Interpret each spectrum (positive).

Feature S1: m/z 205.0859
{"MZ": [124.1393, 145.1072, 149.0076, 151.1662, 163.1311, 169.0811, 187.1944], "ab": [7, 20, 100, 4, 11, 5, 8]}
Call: Ion formula probably C12H13O3+. A better scan would help confirm this. Some main peaks are unassigned, so the spectrum may be mixed. tR 13.3 min.

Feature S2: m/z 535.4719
{"MZ": [93.0696, 95.0853, 97.1009, 107.0855, 109.1011, 111.1168, 121.1012, 123.1169, 135.1170, 137.1327, 149.1326, 191.1797, 209.1902, 253.2530, 371.1628, 423.2082, 479.2717, 535.4717], "ab": [5, 28, 18, 5, 30, 10, 26, 14, 19, 4, 5, 12, 24, 9, 6, 38, 10, 100], "ion": ["C7H9+", "C7H11+", "C7H13+", "C8H11+", "C8H13+", "C8H15+", "C9H13+", "C9H15+", "C10H15+", "C10H17+", "C11H17+", "C14H23+", "C14H25O+", "C17H33O+", "", "", "", "C34H63O4+ precursor"]}
Call: Composition C34H63O4+; not identified further. Estimated probability 0.95. tR 13.3 min.

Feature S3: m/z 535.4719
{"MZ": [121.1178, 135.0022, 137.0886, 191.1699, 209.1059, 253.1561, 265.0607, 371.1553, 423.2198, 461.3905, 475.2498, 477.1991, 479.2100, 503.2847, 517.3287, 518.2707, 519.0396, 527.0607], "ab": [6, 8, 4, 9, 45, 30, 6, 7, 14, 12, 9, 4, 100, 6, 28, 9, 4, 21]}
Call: Composition C34H63O4+; not identified further. A better scan would help confirm this. Some main peaks are unassigned, so the spectrum may be mixed. tR 13.3 min.

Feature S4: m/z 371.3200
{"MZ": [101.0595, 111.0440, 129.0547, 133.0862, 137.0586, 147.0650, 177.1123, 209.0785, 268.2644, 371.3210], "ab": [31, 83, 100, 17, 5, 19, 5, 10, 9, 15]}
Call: Low-mass fragments fit 133.0862 C6H13O3+, 129.0547 C6H9O3+, 111.0440 C6H7O2+, 101.0595 C5H9O2+. Possible markers: 133.0862 (polyethylene glycol unit). Formula: undetermined. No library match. tR 13.3 min.

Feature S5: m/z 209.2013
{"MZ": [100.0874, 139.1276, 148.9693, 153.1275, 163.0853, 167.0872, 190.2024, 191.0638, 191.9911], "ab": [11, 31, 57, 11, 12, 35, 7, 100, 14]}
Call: Composition C13H25N2+; not identified further. A better scan would help confirm this. Some main peaks are unassigned, so the spectrum may be mixed. tR 13.3 min.

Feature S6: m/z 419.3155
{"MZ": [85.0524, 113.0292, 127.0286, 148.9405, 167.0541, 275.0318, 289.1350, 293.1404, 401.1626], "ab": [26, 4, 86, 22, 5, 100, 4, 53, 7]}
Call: Ion formula probably C26H43O4+. A better scan would help confirm this. Some main peaks are unassigned, so the spectrum may be mixed. tR 13.4 min.

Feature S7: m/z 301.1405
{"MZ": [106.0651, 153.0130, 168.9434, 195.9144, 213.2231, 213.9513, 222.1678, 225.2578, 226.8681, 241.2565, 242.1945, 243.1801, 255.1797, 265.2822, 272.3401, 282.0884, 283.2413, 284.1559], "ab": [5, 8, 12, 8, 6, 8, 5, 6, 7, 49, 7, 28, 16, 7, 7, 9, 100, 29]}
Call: Composition C16H22NaO4+; not identified further. This ion alone may not settle the call. Some main peaks are unassigned, so the spectrum may be mixed. tR 13.4 min.

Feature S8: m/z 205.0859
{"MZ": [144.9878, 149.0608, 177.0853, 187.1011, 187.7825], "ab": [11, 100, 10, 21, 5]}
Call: Ion formula probably C12H13O3+. A better scan would help confirm this. tR 13.5 min.

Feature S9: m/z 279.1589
{"MZ": [149.0233], "ab": [100], "ion": ["C8H5O3+"]}
Call: Tentatively Dibutyl phthalate, CCCCOC(=O)c1ccccc1C(=O)OCCCC or a related isomer (C16H22O4, [M+H]+). Estimated probability 0.52. tR 13.6 min.
Structure candidates for C16H22O4 [M+H]+, most likely first: Dibutyl phthalate, CCCCOC(=O)c1ccccc1C(=O)OCCCC: 0.52; Diisobutyl phthalate, CC(C)COC(=O)c1ccccc1C(=O)OCC(C)C: 0.07; MEHP, CCCCC(CC)COC(=O)c1ccccc1C(=O)O: 0.05; something else: 0.36

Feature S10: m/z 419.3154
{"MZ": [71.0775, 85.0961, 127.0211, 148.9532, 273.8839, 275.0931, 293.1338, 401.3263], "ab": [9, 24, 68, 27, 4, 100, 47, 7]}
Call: Composition C26H43O4+; not identified further. A better scan would help confirm this. Some main peaks are unassigned, so the spectrum may be mixed. tR 13.6 min.

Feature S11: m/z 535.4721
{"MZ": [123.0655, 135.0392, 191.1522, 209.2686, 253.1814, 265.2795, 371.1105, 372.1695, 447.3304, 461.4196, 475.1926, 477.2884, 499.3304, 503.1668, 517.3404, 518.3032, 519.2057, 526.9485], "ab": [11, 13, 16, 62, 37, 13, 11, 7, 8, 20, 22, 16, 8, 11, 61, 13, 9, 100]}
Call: Composition C34H63O4+; not identified further. A better scan would help confirm this. Some main peaks are unassigned, so the spectrum may be mixed. tR 13.7 min.

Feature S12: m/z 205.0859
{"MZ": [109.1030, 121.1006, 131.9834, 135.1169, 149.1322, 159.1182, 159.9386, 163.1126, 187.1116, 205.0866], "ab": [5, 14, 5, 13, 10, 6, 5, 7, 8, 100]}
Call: Ion formula probably C12H13O3+. A better scan would help confirm this. tR 13.7 min.

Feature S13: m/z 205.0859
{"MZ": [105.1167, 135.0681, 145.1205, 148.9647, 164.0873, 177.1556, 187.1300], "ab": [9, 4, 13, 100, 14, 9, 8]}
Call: Ion formula probably C12H13O3+. A better scan would help confirm this. Some main peaks are unassigned, so the spectrum may be mixed. tR 13.7 min.

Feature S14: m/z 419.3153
{"MZ": [149.0234], "ab": [100], "ion": ["C8H5O3+"]}
Call: Tentatively Diisononyl phthalate, CC(C)CCCCCCOC(=O)c1ccccc1C(=O)OCCCCCCC(C)C or a related isomer (C26H42O4, [M+H]+). Likely class: Benzene and substituted derivatives. Estimated probability 0.62. tR 13.8 min.
Structure candidates for C26H42O4 [M+H]+, most likely first: Diisononyl phthalate, CC(C)CCCCCCOC(=O)c1ccccc1C(=O)OCCCCCCC(C)C: 0.62; Octyl decyl phthalate, CCCCCCCCCCOC(=O)c1ccccc1C(=O)OCCCCCCCC: 0.03; Dinonyl phthalate, CCCCCCCCCOC(=O)c1ccccc1C(=O)OCCCCCCCCC: 0.03; something else: 0.32

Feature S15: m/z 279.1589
{"MZ": [149.0235], "ab": [100], "ion": ["C8H5O3+"]}
Call: Tentatively Dibutyl phthalate, CCCCOC(=O)c1ccccc1C(=O)OCCCC or a related isomer (C16H22O4, [M+H]+). Estimated probability 0.52. tR 14.0 min.
Structure candidates for C16H22O4 [M+H]+, most likely first: Dibutyl phthalate, CCCCOC(=O)c1ccccc1C(=O)OCCCC: 0.52; Diisobutyl phthalate, CC(C)COC(=O)c1ccccc1C(=O)OCC(C)C: 0.07; MEHP, CCCCC(CC)COC(=O)c1ccccc1C(=O)O: 0.05; something else: 0.36

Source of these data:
MS platform: LTQ Velos ETD
Study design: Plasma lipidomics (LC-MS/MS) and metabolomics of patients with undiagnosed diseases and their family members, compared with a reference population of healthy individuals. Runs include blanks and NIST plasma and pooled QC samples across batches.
Sample metadata: method: LC-MS/MS lipidomics, positive mode; run type: pooled QC
Study: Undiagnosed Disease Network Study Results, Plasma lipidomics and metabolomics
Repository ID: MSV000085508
